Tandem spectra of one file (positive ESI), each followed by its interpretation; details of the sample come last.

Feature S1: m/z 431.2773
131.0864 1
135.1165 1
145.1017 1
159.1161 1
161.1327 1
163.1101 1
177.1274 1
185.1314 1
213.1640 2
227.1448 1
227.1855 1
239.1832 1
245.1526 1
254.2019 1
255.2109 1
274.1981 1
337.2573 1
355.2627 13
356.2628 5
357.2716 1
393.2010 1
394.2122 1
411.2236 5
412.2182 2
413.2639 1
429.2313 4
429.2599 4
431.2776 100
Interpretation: [M+Na]+ of C24H40O5: cholic acid, CC(CCC(=O)O)C1CCC2C3C(O)CC4CC(O)CCC4(C)C3CC(O)C12C, or an isomer much like it. RT = 4.9 min

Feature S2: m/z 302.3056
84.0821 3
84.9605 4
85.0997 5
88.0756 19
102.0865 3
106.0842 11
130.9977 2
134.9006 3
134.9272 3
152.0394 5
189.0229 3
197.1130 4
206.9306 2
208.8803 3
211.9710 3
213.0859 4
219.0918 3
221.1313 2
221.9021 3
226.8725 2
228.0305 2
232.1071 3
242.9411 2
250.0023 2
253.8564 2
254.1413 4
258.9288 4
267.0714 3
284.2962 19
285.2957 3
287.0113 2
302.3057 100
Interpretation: The ion is C18H40NO2+. RT = 5.1 min

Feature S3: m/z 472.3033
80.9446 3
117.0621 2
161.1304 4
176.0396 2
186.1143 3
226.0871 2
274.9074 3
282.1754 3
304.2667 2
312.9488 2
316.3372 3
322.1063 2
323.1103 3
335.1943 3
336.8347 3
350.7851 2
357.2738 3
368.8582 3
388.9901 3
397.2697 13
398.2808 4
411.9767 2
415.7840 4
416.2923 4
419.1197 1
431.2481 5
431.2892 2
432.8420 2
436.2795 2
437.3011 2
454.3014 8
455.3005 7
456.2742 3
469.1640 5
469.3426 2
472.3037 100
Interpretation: Likely glycodeoxycholic acid, CC(CCC(=O)NCC(=O)O)C1CCC2C3CCC4CC(O)CCC4(C)C3CC(O)C12C or a close isomer (C26H43NO5, [M+Na]+). RT = 5.1 min

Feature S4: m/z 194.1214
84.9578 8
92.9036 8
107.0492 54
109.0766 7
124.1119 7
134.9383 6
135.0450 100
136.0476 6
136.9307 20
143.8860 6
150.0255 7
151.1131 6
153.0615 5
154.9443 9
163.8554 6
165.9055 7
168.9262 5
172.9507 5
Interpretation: No confident match or formula. RT = 4.7 min

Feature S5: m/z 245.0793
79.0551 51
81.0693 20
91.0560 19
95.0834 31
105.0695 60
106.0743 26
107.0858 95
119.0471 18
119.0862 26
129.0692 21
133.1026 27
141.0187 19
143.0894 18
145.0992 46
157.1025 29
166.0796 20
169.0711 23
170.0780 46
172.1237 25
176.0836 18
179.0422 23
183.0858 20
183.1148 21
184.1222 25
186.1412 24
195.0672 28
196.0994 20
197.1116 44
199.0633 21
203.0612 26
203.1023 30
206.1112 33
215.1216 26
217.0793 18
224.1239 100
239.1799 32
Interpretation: Ion formula probably C12H14NaO4+. Much of the strong signal is not assigned to this ion. RT = 4.9 min

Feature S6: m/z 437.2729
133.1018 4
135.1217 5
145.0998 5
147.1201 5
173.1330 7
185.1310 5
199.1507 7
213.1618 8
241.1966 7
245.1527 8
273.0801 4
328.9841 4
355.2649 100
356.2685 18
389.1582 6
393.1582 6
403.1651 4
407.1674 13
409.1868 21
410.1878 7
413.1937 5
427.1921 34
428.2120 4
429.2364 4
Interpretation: Ion formula probably C25H41O4S+. This scan alone may not settle the call. (p = 0.75). RT = 4.9 min.
Peak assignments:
  133.1018 C10H13+
  147.1201 C8H19S+
  173.1330 C13H17+
  199.1507 C12H23S+
  245.1527 C16H21O2+

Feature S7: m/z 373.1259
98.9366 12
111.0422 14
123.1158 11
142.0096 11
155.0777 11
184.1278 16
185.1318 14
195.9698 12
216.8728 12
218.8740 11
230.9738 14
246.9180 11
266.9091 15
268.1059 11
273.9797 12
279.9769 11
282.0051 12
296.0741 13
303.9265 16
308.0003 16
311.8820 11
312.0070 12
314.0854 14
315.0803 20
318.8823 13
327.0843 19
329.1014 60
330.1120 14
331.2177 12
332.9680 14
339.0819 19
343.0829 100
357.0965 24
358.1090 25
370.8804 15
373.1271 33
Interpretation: Ion formula probably C20H21O7+. This scan alone may not settle the call. Much of the strong signal is not assigned to this ion. RT = 4.6 min

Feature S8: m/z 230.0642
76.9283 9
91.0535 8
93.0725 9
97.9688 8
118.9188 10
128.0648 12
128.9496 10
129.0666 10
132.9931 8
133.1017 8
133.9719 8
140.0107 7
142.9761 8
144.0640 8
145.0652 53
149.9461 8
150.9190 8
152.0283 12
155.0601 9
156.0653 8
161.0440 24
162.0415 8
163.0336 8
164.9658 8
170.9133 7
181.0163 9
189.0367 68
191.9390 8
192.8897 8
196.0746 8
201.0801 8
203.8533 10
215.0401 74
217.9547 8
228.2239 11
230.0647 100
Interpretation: Ion formula probably C13H12NOS+. RT = 4.7 min

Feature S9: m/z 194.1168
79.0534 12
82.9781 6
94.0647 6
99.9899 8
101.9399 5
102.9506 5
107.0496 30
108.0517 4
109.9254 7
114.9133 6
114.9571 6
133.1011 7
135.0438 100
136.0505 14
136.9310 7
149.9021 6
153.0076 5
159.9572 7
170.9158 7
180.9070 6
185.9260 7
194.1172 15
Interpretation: The ion is C11H16NO2+. This scan alone may not settle the call. (p = 0.98). RT = 4.6 min.
Peak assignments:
  79.0534 C6H7+
  94.0647 C6H8N+
  107.0496 C7H7O+ loss of C4H9NO
  133.1011 C10H13+ loss of CH3NO2
  135.0438 C8H7O2+ loss of C3H9N
  194.1172 precursor

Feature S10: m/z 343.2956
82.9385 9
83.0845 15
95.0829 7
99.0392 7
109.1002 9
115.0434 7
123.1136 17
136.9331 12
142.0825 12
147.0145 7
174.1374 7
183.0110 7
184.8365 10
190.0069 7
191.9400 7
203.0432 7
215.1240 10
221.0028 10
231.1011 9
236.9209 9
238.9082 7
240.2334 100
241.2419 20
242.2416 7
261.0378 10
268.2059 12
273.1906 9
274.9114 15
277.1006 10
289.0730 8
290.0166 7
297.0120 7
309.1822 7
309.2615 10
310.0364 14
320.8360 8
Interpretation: The ion is C19H39N2O3+. RT = 4.6 min

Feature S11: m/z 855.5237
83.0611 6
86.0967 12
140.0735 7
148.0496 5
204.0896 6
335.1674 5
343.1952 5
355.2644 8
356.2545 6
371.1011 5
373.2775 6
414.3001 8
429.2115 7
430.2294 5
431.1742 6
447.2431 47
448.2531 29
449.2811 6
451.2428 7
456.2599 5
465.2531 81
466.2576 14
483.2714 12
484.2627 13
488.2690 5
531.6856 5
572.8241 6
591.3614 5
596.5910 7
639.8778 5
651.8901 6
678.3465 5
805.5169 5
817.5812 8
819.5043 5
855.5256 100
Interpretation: By mass alone: 86.0967 C5H12N+, 83.0611 C4H7N2+. RT = 4.9 min

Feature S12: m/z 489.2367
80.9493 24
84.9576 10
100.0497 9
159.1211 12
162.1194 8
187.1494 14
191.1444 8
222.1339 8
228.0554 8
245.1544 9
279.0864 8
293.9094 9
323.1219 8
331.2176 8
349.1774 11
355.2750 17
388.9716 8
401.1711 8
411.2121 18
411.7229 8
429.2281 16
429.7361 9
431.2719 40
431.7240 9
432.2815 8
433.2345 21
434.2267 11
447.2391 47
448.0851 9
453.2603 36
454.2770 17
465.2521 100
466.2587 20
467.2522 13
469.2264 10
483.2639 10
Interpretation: Precursor loses HCl to 453.2603. By mass alone: 100.0497 C3H6N3O+. RT = 5.0 min

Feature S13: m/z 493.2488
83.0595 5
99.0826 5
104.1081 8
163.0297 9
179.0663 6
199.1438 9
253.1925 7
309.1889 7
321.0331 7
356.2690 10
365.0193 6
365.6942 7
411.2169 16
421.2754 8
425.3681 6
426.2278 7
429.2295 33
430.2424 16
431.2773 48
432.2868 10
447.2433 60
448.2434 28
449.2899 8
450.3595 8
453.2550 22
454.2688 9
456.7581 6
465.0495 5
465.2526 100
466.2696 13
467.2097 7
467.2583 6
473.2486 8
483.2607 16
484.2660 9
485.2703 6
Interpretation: Ranked ion formulas (unconfirmed): C24H37N4O5S+ 0.21. Precursor loses CO to 465.2526, CH2O2 to 447.2433. By mass alone: 83.0595 C4H7N2+. RT = 5.0 min

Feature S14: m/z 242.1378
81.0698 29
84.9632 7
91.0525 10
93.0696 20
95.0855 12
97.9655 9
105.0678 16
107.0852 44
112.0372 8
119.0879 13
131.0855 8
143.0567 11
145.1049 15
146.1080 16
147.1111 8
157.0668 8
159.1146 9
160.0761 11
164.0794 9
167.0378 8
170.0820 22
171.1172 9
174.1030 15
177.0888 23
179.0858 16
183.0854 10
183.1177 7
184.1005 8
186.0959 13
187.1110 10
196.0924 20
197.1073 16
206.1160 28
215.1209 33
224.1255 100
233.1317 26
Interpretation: Ion formula probably C12H20NO4+. This scan alone may not settle the call. RT = 4.9 min

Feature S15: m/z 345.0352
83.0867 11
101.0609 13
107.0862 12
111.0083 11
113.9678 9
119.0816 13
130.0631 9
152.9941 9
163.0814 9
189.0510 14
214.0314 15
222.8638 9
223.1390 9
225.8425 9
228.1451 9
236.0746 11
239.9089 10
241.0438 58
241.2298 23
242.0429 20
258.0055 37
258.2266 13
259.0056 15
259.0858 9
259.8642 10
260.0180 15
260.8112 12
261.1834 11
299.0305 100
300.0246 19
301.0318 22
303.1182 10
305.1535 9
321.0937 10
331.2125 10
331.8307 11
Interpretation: Ion formula probably C16H13N2O3S2+. This scan alone may not settle the call. RT = 4.8 min

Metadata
Source given for the study: multiple bacteria species
Acquired on: maXis
This injection: medium: fecal culture medium with bile salts; method: polar C18 reverse phase, positive ESI, maXis Q-ToF; time: 72 h anaerobic incubation; material: bacterial culture; extract: methanol; strain: Bacteroides sp. 2_1_16
Study: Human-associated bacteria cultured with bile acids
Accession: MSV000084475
